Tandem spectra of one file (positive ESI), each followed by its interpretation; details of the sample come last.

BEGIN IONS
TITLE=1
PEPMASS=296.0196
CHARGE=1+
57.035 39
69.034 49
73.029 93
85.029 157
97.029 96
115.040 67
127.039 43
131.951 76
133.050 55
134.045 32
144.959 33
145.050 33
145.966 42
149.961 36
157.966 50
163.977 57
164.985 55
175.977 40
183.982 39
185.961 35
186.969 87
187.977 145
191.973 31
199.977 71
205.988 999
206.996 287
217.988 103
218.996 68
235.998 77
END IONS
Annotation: Fragments with one fitting formula: 115.040 C5H7O3+, 85.029 C4H5O2+, 73.029 C3H5O2+. RT 14 s.

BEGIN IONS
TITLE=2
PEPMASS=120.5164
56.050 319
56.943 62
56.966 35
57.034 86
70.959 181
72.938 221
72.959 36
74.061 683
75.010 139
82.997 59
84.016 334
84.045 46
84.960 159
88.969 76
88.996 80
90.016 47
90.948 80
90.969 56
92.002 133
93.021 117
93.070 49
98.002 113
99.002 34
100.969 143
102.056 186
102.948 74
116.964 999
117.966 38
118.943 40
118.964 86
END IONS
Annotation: Unknown. RT 13 s.

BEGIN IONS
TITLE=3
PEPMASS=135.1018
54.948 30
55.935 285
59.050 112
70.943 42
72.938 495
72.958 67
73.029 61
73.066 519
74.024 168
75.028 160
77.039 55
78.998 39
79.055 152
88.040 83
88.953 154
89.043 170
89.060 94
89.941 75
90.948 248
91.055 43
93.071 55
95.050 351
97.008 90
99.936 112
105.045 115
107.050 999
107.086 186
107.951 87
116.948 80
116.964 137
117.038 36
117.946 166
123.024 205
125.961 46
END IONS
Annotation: Ion C6H15O3+, likely [M+H]+ of C6H14O3; structure open. Some main peaks are unassigned, so the spectrum may be mixed. RT 14 s.

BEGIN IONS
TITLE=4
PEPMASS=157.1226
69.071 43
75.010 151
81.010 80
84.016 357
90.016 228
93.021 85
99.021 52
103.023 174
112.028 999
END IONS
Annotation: Ion C9H17O2+, likely [M+H]+ of C9H16O2; structure open. Some main peaks are unassigned, so the spectrum may be mixed. RT 14 s.

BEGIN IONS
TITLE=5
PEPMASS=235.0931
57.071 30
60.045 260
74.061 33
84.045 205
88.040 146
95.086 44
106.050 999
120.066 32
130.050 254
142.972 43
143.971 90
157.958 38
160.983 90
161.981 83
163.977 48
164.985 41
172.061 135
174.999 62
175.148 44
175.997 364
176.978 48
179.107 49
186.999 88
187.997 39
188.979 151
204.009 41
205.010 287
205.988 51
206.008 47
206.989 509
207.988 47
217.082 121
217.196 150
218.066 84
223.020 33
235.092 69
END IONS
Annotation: [M+H]+ of C8H14N2O6, probably NC(CCC(=O)NC(CO)C(=O)O)C(=O)O. Likely class: Carboxylic acids and derivatives. RT 13 s.
Peak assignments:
235.092 C8H15N2O6+ precursor
218.066 C8H12NO6+ (loss of NH3)
217.082 C8H13N2O5+ (loss of H2O)
172.061 C7H10NO4+ (loss of CH5NO2)
130.050 C5H8NO3+ (*C(=O)CCC(N)C(=O)O)
106.050 C3H8NO3+
95.086 C7H11+
88.040 C3H6NO2+
84.045 C4H6NO+
60.045 C2H6NO+
Structure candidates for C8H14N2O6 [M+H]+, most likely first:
NC(CCC(=O)NC(CO)C(=O)O)C(=O)O, p=0.70
not listed, p=0.30

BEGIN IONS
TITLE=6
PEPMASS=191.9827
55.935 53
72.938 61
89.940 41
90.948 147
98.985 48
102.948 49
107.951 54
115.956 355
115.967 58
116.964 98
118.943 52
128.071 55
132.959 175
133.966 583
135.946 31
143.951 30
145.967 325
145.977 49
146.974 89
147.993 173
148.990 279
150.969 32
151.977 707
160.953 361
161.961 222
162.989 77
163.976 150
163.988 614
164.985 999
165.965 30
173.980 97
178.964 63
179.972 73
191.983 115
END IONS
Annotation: Likely inorganic or metal-containing ion. RT 14 s.

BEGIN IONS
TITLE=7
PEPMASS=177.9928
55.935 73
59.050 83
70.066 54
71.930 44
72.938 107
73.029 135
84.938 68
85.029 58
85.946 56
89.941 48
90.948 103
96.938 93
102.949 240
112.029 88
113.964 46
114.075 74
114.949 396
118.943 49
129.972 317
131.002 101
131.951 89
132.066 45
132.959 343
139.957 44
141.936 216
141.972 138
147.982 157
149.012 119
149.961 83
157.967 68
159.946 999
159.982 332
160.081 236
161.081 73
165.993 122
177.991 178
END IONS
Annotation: Likely inorganic or metal-containing ion. RT 12 s.

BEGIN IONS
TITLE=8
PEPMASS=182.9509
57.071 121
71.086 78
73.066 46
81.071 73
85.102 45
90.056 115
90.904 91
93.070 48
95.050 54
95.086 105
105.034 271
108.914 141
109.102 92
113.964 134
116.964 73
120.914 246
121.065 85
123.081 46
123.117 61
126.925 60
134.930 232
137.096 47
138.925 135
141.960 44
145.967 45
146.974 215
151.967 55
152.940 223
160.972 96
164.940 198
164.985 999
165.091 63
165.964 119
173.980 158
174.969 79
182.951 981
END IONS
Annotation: Likely inorganic or metal-containing ion. RT 12 s.

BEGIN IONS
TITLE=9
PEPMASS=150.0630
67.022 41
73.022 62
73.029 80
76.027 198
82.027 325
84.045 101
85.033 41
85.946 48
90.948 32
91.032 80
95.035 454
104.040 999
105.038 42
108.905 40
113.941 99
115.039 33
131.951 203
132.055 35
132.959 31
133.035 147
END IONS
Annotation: Fragments with one fitting formula: 84.045 C4H6NO+, 73.029 C3H5O2+. RT 12 s.

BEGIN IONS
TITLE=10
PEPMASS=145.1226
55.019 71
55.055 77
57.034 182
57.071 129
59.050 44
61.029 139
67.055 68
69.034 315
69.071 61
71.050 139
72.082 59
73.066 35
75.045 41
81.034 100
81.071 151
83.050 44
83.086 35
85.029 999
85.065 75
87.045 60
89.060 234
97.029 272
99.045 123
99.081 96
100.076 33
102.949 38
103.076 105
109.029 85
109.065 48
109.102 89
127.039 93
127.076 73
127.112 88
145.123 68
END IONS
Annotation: Ion C8H17O2+, likely [M+H]+ of C8H16O2; structure open. Some main peaks are unassigned, so the spectrum may be mixed. RT 12 s.

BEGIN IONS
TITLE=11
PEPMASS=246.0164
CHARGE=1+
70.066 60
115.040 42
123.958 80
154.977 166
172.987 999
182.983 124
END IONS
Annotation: Fragments with one fitting formula: 70.066 C4H8N+. Formula candidates: C8H9NO6P+ (63% of fragment height); C9H9ClNO5+ (63% of fragment height). The first would be C8H8NO6P as [M+H]+. RT 11 s.

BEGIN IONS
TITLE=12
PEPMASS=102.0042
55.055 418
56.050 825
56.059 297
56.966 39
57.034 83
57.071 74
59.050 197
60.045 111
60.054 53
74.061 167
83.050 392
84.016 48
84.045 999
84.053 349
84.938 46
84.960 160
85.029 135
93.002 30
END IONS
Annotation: No annotation. RT 13 s.

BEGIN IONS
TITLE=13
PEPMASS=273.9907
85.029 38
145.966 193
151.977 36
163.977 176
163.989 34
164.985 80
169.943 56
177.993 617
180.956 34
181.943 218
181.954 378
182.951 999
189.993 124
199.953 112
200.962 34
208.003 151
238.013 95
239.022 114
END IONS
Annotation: Likely inorganic or metal-containing ion. RT 11 s.

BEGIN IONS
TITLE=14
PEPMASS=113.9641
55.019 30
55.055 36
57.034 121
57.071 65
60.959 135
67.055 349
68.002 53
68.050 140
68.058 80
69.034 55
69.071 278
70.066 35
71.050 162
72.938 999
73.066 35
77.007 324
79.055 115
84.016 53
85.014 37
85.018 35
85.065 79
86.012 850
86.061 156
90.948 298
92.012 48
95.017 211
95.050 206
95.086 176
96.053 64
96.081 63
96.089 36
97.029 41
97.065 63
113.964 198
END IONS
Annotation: Reads as iron adduct ion (FeC2H4NO+). This scan alone may not settle the call. RT 15 s.

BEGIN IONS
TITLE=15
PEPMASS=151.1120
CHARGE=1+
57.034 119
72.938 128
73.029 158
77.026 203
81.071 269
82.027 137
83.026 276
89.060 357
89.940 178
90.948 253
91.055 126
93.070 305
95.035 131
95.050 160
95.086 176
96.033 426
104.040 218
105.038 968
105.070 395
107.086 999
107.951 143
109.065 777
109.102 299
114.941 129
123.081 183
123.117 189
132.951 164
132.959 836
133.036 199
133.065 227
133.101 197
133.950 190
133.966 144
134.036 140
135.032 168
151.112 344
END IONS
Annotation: Composition C10H15O+; not identified further. Some main peaks are unassigned, so the spectrum may be mixed. RT 14 s.

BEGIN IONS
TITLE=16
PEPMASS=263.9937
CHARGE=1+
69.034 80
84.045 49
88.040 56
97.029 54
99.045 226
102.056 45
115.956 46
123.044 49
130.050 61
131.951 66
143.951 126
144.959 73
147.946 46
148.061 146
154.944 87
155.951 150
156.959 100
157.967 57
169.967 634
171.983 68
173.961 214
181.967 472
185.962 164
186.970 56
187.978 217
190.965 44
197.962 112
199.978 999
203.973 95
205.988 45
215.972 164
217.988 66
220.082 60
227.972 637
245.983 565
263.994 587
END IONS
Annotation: Likely inorganic or metal-containing ion. RT 14 s.

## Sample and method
Species: Mus musculus
Mass spectrometer: Q-Exactive
Study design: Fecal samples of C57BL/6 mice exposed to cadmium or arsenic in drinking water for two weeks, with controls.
Medium: drinking water
Method: nanoLC Q-Exactive positive DDA
Time: 2 weeks exposure
Strain: C57BL/6
Material: feces
Dataset: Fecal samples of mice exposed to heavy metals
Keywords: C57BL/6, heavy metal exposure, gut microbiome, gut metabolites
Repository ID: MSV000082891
